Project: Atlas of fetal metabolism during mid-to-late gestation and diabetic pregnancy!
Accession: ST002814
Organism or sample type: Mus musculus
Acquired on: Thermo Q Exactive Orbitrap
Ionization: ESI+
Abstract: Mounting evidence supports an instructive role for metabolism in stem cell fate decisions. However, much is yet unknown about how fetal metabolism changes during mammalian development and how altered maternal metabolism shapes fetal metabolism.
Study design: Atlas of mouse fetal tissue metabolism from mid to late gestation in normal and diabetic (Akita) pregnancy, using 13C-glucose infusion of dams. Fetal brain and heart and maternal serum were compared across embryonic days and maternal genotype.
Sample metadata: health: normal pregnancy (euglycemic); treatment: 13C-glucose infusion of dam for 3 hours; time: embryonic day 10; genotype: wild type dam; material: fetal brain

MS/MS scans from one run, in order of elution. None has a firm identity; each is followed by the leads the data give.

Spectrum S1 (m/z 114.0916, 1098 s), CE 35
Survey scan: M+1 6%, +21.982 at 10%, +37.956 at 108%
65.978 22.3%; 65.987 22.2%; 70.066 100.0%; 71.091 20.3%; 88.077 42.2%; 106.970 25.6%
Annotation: Likely formula C6H11NO ([M+H]+, ion C6H12NO+). (p = 0.70)

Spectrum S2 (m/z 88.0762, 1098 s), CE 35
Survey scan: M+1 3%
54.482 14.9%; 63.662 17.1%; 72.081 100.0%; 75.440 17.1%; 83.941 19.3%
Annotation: Best ion formula, uncertain: C4H10NO+.

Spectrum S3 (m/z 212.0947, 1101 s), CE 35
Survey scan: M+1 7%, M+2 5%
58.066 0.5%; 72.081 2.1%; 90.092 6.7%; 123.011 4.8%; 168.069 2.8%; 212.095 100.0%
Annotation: Composition C7H18NO4S+; not identified further. Likely class: Organic sulfonic acids and derivatives. (p = 1.00).
Candidates for C7H17NO4S [M+H]+, with the chance of each: C[N+](C)(CCO)CCCS(=O)(=O)[O-] 30%; not listed 70%
